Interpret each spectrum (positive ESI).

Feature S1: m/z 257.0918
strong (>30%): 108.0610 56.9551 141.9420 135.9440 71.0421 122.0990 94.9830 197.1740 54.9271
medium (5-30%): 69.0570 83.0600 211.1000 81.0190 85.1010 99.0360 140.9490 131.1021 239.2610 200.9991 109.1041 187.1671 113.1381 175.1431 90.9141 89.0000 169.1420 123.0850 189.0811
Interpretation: Best ion formula, uncertain: C14H13N2O3+. Another ion of the same compound would help confirm this. Some main peaks are unassigned, so the spectrum may be mixed. It comes off at 3.0 min.

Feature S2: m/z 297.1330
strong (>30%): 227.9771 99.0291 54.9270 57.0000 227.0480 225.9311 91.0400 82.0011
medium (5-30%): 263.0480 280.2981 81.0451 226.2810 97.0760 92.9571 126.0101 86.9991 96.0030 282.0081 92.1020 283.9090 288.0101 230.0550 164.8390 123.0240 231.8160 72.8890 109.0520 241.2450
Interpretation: Unknown. It comes off at 2.9 min.

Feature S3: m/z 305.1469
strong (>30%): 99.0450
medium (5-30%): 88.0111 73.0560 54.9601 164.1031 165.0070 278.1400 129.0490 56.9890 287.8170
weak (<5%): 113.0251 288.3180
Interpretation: Best ion formula, uncertain: C14H22N2NaO4+. Another ion of the same compound would help confirm this. It comes off at 2.9 min.

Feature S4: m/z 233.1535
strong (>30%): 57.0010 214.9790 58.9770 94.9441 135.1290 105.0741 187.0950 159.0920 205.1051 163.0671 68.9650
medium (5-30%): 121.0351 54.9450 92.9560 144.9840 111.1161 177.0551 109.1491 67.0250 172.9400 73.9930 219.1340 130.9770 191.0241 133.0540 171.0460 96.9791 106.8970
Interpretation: Best ion formula, uncertain: C15H21O2+. Some main peaks are unassigned, so the spectrum may be mixed. It comes off at 3.0 min.

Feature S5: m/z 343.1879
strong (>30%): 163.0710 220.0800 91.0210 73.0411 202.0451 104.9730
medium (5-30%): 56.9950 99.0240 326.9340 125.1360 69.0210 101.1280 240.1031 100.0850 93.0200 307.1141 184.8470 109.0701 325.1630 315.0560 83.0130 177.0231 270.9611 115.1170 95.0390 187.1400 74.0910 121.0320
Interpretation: Unassigned. It comes off at 3.0 min.

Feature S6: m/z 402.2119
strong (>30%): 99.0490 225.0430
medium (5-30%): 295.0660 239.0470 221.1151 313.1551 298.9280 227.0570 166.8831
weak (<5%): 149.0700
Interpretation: Reads as siloxane background ion. This scan alone may not settle the call. (p = 0.93). It comes off at 3.0 min.

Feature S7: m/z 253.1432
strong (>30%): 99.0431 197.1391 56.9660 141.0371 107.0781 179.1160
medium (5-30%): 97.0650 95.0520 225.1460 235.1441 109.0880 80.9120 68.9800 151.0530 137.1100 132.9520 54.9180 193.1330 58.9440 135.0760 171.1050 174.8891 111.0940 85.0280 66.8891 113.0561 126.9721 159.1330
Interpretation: Not annotated. It comes off at 3.0 min.

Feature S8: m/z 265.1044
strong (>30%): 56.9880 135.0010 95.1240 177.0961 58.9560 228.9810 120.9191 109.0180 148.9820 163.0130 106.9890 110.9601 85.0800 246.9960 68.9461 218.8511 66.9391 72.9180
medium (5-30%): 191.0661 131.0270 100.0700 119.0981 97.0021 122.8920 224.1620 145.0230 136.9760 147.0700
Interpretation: Unknown. It comes off at 2.9 min.

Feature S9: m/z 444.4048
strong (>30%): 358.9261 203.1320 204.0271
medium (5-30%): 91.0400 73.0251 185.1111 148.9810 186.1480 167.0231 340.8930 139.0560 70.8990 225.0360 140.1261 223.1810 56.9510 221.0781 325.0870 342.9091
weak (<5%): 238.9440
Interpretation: Best ion formula, uncertain: C26H54NO4+. Some main peaks are unassigned, so the spectrum may be mixed. It comes off at 3.0 min.

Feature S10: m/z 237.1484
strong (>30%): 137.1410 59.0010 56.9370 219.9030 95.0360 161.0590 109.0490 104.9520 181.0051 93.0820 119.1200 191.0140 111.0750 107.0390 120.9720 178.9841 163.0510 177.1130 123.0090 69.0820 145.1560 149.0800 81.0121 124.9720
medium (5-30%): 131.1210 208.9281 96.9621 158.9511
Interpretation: Best ion formula, uncertain: C14H21O3+. Some main peaks are unassigned, so the spectrum may be mixed. It comes off at 3.0 min.

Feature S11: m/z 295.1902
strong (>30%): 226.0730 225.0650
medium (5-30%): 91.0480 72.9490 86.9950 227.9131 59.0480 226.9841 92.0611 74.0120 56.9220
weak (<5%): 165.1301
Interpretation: Reads as siloxane background ion. This scan alone may not settle the call. (p = 0.93). It comes off at 3.0 min.

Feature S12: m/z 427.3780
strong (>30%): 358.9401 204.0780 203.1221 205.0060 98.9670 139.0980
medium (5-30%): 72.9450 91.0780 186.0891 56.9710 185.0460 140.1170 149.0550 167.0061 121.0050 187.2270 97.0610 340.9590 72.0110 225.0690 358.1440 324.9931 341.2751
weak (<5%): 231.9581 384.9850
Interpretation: Composition C26H51O4+; not identified further. This scan alone may not settle the call. Some main peaks are unassigned, so the spectrum may be mixed. It comes off at 3.0 min.

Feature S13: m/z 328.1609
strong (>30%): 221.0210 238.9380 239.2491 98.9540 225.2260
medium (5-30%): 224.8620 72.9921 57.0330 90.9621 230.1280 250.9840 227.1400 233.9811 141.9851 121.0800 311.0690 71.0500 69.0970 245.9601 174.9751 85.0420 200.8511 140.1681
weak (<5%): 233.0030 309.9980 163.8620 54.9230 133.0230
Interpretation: No confident match or formula. It comes off at 3.0 min.

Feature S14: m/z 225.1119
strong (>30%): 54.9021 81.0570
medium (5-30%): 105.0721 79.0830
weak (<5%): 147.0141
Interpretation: Composition C12H17O4+; not identified further. This scan alone may not settle the call. Some main peaks are unassigned, so the spectrum may be mixed. It comes off at 3.0 min.

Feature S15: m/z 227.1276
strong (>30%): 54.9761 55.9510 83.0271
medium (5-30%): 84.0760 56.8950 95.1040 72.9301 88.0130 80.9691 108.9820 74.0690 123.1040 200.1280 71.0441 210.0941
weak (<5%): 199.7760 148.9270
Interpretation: Best ion formula, uncertain: C12H19O4+. This scan alone may not settle the call. Some main peaks are unassigned, so the spectrum may be mixed. It comes off at 3.0 min.

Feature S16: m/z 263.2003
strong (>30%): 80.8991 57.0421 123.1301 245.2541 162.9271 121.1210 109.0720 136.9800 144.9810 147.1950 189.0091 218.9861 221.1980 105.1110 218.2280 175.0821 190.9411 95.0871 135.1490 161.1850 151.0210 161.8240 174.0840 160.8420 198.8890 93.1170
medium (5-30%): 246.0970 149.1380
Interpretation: No annotation. It comes off at 3.0 min.

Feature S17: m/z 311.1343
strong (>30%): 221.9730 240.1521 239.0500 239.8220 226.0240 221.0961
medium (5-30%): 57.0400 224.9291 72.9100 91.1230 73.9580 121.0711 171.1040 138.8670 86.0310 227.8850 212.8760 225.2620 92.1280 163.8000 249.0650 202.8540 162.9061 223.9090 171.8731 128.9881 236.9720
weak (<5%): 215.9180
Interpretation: Reads as siloxane background ion. This scan alone may not settle the call. (p = 0.93). It comes off at 3.0 min.

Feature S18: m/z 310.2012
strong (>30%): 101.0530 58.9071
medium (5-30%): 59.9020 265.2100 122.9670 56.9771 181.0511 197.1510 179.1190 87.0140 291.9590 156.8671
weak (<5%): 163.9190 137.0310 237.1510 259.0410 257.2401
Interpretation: Best ion formula, uncertain: C17H28NO4+. Some main peaks are unassigned, so the spectrum may be mixed. It comes off at 3.0 min.

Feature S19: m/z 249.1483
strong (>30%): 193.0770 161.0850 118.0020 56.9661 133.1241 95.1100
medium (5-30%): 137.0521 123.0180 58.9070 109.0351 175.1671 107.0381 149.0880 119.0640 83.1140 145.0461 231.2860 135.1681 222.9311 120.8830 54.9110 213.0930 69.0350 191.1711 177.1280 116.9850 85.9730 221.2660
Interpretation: Best ion formula, uncertain: C15H21O3+. This scan alone may not settle the call. Some main peaks are unassigned, so the spectrum may be mixed. It comes off at 3.0 min.

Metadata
Sample origin: Homo sapiens
Acquired on: Orbitrap Eclipse
Material: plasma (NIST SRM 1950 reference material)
Method: MS/MS in quadrupole linear ion trap
Data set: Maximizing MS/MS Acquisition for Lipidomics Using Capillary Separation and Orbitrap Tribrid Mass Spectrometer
Tags: lipidomics, nanoLC, tribrid instrument
